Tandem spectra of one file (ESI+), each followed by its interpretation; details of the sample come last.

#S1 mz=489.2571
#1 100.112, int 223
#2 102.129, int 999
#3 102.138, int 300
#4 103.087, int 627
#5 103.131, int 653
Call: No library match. No confident formula. By mass alone: 103.087 C4H11N2O+, 102.129 C6H16N+, 100.112 C6H14N+. Eluted at 0.5 min.

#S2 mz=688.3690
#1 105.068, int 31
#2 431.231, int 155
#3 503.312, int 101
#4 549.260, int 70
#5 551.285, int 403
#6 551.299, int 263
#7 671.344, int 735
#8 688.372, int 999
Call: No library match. Ranked ion formulas (unconfirmed): C37H54NO11+ (94% of fragment height); C35H55NNaO11+ (100% of fragment height); C32H59NNaO11S+ (100% of fragment height). Precursor loses NH3 to 671.344. Eluted at 3.7 min.

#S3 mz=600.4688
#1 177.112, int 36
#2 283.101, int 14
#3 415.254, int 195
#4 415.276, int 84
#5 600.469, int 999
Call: Likely Polidocanol, CCCCCCCCCCCCOCCOCCOCCOCCOCCOCCOCCOCCOCCO or a close isomer (C30H62O10, [M+NH4]+). Likely class: Organooxygen compounds. (p = 0.86). Eluted at 6.7 min.
Peaks: 177.112 = C8H17O4+; 283.101 = C10H19O9+; 415.254 = C18H39O10+ loss of C12H27N; 600.469 = precursor
Chance of each structure for C30H62O10 [M+NH4]+: Polidocanol, CCCCCCCCCCCCOCCOCCOCCOCCOCCOCCOCCOCCOCCO (0.86); other (0.14)

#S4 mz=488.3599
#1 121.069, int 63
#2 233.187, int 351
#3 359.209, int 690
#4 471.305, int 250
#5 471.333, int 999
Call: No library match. Ranked ion formulas (unconfirmed): C30H47N3NaO+ (76% of fragment height). Precursor loses NH3 to 471.333. Eluted at 6.8 min.

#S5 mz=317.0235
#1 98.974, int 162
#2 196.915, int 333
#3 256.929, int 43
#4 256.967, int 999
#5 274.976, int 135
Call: Likely inorganic or metal-containing ion. (p = 0.80). Eluted at 2.7 min.

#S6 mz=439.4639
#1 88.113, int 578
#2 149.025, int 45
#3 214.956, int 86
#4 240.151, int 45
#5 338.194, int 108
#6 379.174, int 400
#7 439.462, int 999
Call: Composition C28H59N2O+; not identified further. Eluted at 5.4 min.

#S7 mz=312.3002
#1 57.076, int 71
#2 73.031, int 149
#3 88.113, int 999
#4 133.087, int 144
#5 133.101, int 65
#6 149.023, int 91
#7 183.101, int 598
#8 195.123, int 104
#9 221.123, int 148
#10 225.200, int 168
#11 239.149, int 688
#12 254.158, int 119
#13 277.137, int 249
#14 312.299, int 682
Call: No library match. No confident formula. By mass alone: 88.113 C5H14N+. Eluted at 0.7 min.

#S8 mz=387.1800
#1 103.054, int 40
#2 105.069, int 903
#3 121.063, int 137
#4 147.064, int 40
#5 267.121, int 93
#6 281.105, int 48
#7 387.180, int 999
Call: Ion C22H27O6+, likely [M+H]+ of C22H26O6; structure open. (p = 0.89). Eluted at 0.6 min.
Peaks: 103.054 = C8H7+; 105.069 = C8H9+; 147.064 = C6H11O4+; 267.121 = C14H19O5+ loss of C8H8O; 387.180 = precursor
Chance of each structure for C22H26O6 [M+H]+: Cc1ccc(C2OC3COC(c4ccc(C)cc4)OC3C(C(O)CO)O2)cc1 (0.51); Cc1ccc(C2OCC(C3OC(c4ccc(C)cc4)OC3C(O)CO)O2)cc1 (0.05); Cc1ccc(C2OCC(C(O)C(O)C3COC(c4ccc(C)cc4)O3)O2)cc1 (0.04); other (0.40)

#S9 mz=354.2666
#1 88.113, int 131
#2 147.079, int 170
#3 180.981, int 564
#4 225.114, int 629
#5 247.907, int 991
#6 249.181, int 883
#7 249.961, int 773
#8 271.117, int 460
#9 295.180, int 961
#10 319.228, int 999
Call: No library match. No confident formula. Precursor loses H2O + NH3 to 319.228. By mass alone: 88.113 C5H14N+. Eluted at 3.6 min.

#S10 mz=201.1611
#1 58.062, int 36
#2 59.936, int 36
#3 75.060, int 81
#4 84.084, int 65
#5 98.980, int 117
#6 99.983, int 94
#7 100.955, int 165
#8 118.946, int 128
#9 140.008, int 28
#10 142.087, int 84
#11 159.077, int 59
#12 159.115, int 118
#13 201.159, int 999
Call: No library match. No confident formula. Precursor loses C3H6 to 159.115, C3H9N to 142.087. By mass alone: 142.087 C7H12NO2+. Eluted at 4.0 min.

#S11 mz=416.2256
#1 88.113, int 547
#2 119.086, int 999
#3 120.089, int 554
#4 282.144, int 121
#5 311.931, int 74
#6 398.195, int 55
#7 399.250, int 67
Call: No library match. No confident formula. By mass alone: 119.086 C9H11+, 88.113 C5H14N+. Eluted at 0.6 min.

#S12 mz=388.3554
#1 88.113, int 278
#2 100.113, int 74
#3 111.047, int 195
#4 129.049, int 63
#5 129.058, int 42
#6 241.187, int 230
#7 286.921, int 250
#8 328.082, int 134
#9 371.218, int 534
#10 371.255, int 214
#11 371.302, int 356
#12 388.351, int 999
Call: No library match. No confident formula. By mass alone: 100.113 C6H14N+, 88.113 C5H14N+. Eluted at 5.4 min.

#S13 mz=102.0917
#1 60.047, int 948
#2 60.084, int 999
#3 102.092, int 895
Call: Best ion formula, uncertain: C5H12NO+. Eluted at 6.9 min.

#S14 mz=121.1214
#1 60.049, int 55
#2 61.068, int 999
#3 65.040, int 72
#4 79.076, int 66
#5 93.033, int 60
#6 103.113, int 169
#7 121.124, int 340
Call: Best ion formula, uncertain: C6H17O2+. Some main peaks are unassigned, so the spectrum may be mixed. Eluted at 4.4 min.

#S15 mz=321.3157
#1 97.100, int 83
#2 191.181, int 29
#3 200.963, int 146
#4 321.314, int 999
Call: Best ion formula, uncertain: C22H41O+. Another ion of the same compound would help confirm this. Eluted at 4.5 min.

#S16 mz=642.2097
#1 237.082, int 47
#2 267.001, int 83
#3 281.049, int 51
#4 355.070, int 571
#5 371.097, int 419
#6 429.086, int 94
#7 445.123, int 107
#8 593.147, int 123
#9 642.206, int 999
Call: Likely siloxane background ion. (p = 0.95). Eluted at 5.2 min.

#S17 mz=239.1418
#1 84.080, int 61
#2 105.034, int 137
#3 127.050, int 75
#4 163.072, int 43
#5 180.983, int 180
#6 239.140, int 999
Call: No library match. No confident formula. Eluted at 2.3 min.

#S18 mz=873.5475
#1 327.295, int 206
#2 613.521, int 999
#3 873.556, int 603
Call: Probably PI 37:4, C46H81O13P, as [M+H]+. (p = 0.81). Eluted at 5.5 min.
Peaks: 613.521 = C40H69O4+; 873.556 = precursor

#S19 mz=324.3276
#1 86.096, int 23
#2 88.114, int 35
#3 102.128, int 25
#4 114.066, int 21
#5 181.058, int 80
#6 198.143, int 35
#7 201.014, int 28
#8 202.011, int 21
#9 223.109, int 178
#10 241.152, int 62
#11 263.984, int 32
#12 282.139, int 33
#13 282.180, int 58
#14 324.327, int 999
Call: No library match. No confident formula. By mass alone: 114.066 C4H8N3O+, 102.128 C6H16N+, 86.096 C5H12N+. Eluted at 4.8 min.

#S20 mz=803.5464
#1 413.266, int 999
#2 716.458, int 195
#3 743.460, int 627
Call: Best ion formula, uncertain: C48H76NaO8+. A better scan would help confirm this. (p = 0.85). Eluted at 6.7 min.
Peaks: 716.458 = C43H65NaO7+•

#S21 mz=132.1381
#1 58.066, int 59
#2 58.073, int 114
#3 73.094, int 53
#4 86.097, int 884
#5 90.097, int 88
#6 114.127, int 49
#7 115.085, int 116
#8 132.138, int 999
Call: Ion C7H18NO+, likely [M+H]+ of C7H17NO; structure open. Likely class: Organonitrogen compounds. (p = 0.90). Eluted at 6.8 min.
Peaks: 58.066 = C3H8N+ loss of C4H10O; 86.097 = C5H12N+ loss of C2H6O; 114.127 = C7H16N+ loss of H2O; 132.138 = precursor

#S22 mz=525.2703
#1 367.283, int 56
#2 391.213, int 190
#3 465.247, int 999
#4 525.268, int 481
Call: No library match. Ranked ion formulas (unconfirmed): C27H41O10+ (93% of fragment height). Eluted at 3.1 min.

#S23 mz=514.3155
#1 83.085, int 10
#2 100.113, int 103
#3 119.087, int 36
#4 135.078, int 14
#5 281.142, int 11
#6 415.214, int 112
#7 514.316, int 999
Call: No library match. No confident formula. By mass alone: 119.087 C9H11+, 83.085 C6H11+. Eluted at 0.5 min.

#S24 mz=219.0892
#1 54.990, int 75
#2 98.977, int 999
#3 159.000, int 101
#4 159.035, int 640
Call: Likely metal adduct ion. (p = 0.71). Eluted at 2.2 min.

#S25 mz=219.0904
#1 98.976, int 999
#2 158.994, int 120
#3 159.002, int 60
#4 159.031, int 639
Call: Likely metal adduct ion. (p = 0.71). Eluted at 7.0 min.

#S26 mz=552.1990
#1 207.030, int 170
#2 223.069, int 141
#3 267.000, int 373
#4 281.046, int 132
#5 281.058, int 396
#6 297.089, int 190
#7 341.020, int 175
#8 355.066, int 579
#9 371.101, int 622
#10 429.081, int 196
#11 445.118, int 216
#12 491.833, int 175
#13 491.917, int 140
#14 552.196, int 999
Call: Likely siloxane background ion. (p = 0.95). Eluted at 5.3 min.

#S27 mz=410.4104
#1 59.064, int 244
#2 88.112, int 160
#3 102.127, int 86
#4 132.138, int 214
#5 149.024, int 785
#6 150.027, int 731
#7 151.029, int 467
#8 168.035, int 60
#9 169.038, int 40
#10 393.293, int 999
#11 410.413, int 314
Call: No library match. No confident formula. By mass alone: 132.138 C7H18NO+, 102.127 C6H16N+, 88.112 C5H14N+. Eluted at 5.3 min.

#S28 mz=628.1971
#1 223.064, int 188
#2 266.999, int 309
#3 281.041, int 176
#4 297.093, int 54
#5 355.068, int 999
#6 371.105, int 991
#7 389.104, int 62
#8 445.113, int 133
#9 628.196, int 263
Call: Likely siloxane background ion. (p = 0.95). Eluted at 3.8 min.

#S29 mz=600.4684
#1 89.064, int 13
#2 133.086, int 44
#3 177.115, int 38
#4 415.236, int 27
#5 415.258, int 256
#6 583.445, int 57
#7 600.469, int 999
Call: Best ion formula, uncertain: C30H66NO10+. A better scan would help confirm this. Eluted at 2.2 min.

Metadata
Run type: standard
Material: lipid standards
Method: QTOF positive mode
Title: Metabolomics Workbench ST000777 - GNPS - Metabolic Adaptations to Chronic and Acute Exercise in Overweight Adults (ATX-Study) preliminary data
